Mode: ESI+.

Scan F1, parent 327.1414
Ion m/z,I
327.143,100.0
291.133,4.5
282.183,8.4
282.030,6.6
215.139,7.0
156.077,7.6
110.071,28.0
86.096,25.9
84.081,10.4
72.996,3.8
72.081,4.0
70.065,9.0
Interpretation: By mass alone: 156.077 C6H10N3O2+, 110.071 C5H8N3+, 86.096 C5H12N+, 84.081 C5H10N+, 72.081 C4H10N+, 70.065 C4H8N+. Often a marker: 110.071 (histidine immonium), 86.096 (leucine or isoleucine immonium), 84.081 (lysine or pipecolate immonium); isomers are possible. Formula candidates: C12H19N6O5+, score 0.13. Observed at 1.6 min.

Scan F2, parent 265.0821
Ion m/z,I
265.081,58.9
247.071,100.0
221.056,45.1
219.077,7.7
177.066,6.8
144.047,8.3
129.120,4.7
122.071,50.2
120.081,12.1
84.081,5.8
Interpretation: Best ion formula, uncertain: C12H13N2O5+. (p = 0.59). Observed at 1.7 min.
Structure candidates for C12H12N2O5 [M+H]+, most likely first: temodox, Cc1c(C(=O)OCCO)[n+]([O-])c2ccccc2[n+]1[O-]: 0.47; none of these: 0.53
Peak formulas, by exact mass: 265.081 = C12H13N2O5+ precursor; 247.071 = C12H11N2O4+; 221.056 = C10H9N2O4+; 219.077 = C11H11N2O3+; 177.066 = C9H9N2O2+; 120.081 = C8H10N+

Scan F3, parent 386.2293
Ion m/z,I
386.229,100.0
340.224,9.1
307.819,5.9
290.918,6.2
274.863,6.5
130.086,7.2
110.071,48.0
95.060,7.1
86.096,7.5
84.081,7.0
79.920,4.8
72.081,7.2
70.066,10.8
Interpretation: Best ion formula, uncertain: C18H32N3O6+. (p = 0.74). Observed at 1.7 min.
Peak formulas, by exact mass: 386.229 = C18H32N3O6+ precursor; 340.224 = C17H30N3O4+; 130.086 = C6H12NO2+; 110.071 = C5H8N3+; 95.060 = C5H7N2+; 86.096 = C5H12N+; 84.081 = C5H10N+; 72.081 = C4H10N+; 70.066 = C4H8N+

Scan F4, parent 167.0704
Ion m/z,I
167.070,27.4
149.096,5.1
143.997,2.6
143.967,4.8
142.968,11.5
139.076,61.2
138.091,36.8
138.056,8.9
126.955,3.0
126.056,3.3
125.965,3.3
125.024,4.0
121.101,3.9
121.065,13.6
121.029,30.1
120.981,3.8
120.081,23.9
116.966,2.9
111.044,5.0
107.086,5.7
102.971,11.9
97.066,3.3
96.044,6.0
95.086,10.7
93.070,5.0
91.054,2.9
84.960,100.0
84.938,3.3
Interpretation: Neutral losses: CO to 139.076, CH2O2 to 121.065, C2H6O to 121.029. By mass alone: 139.076 C8H11O2+, 121.065 C8H9O+, 111.044 C6H7O2+, 107.086 C8H11+, 96.044 C5H6NO+, 95.086 C7H11+. Observed at 1.7 min.

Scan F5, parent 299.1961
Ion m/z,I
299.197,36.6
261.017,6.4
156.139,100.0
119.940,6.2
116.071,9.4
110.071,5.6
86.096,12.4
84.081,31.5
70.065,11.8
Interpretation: Best ion formula, uncertain: C15H27N2O4+. (p = 0.64). Observed at 1.7 min.
Peak formulas, by exact mass: 299.197 = C15H27N2O4+ precursor; 156.139 = C9H18NO+; 116.071 = C5H10NO2+; 86.096 = C5H12N+; 84.081 = C5H10N+; 70.065 = C4H8N+

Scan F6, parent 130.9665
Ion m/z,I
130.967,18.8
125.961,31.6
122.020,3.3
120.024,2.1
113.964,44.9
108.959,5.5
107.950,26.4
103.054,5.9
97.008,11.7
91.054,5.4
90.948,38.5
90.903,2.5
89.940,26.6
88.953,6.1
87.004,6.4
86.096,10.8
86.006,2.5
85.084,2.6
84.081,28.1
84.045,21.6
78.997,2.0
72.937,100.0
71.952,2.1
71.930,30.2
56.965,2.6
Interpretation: Likely inorganic or metal-containing ion. (p = 0.80). Observed at 1.8 min.

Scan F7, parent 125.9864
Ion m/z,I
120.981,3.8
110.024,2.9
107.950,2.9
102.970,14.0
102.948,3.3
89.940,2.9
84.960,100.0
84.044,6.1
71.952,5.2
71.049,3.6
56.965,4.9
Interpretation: Likely calcium adduct ion: CaC3H4NO2+. (p = 0.65). Observed at 1.8 min.

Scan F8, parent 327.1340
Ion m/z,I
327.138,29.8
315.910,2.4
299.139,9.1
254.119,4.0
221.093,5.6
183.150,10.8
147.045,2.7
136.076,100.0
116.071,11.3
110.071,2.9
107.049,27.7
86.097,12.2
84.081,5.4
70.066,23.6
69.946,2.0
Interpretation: [M+H]+ of C18H18N2O4; probably O=C1NC(Cc2ccc(O)cc2)C(=O)NC1Cc1ccc(O)cc1 or a near isomer. Likely class: Carboxylic acids and derivatives. (p = 0.74). Observed at 1.8 min.
Structure candidates for C18H18N2O4 [M+H]+, most likely first: O=C1NC(Cc2ccc(O)cc2)C(=O)NC1Cc1ccc(O)cc1: 0.74; none of these: 0.26
Peak formulas, by exact mass: 299.139 = C17H19N2O3+; 221.093 = C11H13N2O3+; 136.076 = C8H10NO+; 116.071 = C5H10NO2+; 107.049 = C7H7O+; 86.097 = C5H12N+; 84.081 = C5H10N+; 70.066 = C4H8N+

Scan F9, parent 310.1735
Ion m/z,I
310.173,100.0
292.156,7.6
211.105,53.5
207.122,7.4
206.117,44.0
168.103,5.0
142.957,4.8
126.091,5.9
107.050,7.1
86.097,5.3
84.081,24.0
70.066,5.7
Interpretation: Best ion formula, uncertain: C13H25N3NaO4+. A better scan would help confirm this. (p = 0.69). Observed at 1.8 min.
Peak formulas, by exact mass: 310.173 = C13H25N3NaO4+ precursor; 211.105 = C8H16N2NaO3+; 206.117 = C12H16NO2+; 168.103 = C9H14NO2+; 126.091 = C7H12NO+; 107.050 = C7H7O+; 86.097 = C5H12N+; 84.081 = C5H10N+; 70.066 = C4H8N+

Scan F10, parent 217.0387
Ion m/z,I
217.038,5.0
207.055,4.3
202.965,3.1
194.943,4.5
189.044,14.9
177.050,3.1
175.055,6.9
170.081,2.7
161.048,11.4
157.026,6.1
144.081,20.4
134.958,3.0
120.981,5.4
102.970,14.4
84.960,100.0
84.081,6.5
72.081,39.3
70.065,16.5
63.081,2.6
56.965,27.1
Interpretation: Neutral losses: CO to 189.044. By mass alone: 84.081 C5H10N+, 70.065 C4H8N+. Often a marker: 70.065 (proline immonium); isomers are possible. Observed at 1.8 min.

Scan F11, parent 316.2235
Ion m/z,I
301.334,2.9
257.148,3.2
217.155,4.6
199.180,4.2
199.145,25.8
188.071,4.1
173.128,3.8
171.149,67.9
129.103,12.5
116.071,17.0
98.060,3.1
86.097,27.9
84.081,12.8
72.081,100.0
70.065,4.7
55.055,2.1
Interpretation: [M+H]+ of C15H29N3O4; probably CC(C)C(N)C(=O)NC(C(=O)NC(C(=O)O)C(C)C)C(C)C or a near isomer. Likely class: Polypeptides. (p = 0.70). Observed at 1.8 min.
Structure candidates for C15H29N3O4 [M+H]+, most likely first: CC(C)C(N)C(=O)NC(C(=O)NC(C(=O)O)C(C)C)C(C)C: 0.70; none of these: 0.30
Peak formulas, by exact mass: 217.155 = C10H21N2O3+; 199.180 = C11H23N2O+; 199.145 = C10H19N2O2+; 171.149 = C9H19N2O+; 129.103 = C6H13N2O+; 116.071 = C5H10NO2+; 86.097 = C5H12N+; 84.081 = C5H10N+; 72.081 = C4H10N+; 70.065 = C4H8N+

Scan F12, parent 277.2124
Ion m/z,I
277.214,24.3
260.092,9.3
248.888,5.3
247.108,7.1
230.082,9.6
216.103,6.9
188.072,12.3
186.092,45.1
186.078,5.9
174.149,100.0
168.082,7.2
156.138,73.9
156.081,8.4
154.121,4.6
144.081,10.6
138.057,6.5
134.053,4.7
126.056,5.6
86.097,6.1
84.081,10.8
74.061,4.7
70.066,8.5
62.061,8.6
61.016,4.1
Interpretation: Best ion formula, uncertain: C13H29N2O4+. A better scan would help confirm this. (p = 0.85). Observed at 1.8 min.
Peak formulas, by exact mass: 277.214 = C13H29N2O4+ precursor; 174.149 = C9H20NO2+; 156.138 = C9H18NO+; 144.081 = C10H10N+; 126.056 = C6H8NO2+; 86.097 = C5H12N+; 84.081 = C5H10N+; 74.061 = C3H8NO+; 70.066 = C4H8N+; 62.061 = C2H8NO+

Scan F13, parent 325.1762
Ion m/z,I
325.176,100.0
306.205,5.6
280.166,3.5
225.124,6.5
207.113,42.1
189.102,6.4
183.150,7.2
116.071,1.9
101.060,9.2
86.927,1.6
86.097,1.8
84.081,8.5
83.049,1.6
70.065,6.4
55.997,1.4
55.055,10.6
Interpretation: Best ion formula, uncertain: C16H25N2O5+. A better scan would help confirm this. (p = 0.65). Observed at 1.9 min.
Peak formulas, by exact mass: 325.176 = C16H25N2O5+ precursor; 225.124 = C11H17N2O3+; 207.113 = C11H15N2O2+; 189.102 = C11H13N2O+; 183.150 = C10H19N2O+; 116.071 = C5H10NO2+; 101.060 = C5H9O2+; 86.097 = C5H12N+; 84.081 = C5H10N+; 70.065 = C4H8N+; 55.055 = C4H7+

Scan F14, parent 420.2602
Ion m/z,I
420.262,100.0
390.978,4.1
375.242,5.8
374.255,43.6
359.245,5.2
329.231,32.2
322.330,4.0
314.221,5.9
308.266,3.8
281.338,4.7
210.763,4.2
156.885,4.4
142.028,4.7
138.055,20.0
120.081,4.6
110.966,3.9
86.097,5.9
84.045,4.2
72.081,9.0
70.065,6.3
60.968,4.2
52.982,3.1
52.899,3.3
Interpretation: Neutral losses: CH2O2 to 374.255. By mass alone: 138.055 C7H8NO2+, 120.081 C8H10N+, 86.097 C5H12N+, 84.045 C4H6NO+, 72.081 C4H10N+, 70.065 C4H8N+. Observed at 1.9 min.

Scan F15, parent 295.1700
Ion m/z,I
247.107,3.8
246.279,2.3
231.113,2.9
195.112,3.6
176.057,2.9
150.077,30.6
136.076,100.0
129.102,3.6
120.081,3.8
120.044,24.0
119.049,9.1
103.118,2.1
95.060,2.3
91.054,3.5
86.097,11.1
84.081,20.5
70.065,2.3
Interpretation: By mass alone: 150.077 C6H8N5+, 86.097 C5H12N+, 84.081 C5H10N+. Often a marker: 84.081 (lysine or pipecolate immonium); isomers are possible. Observed at 1.9 min.

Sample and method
Sample origin: Mus musculus
MS platform: Q Exactive
Run details: material: stool; latitude and longitude as deposited: 42.06 N, 87.67 W; treatment: MV; sleep: sleep deprivation; time: necropsy; extract: methanol-water (1:1); strain: C57BL/6N; method: C18 reverse phase, positive mode, Q Exactive
Dataset: ONR Primary - Stool
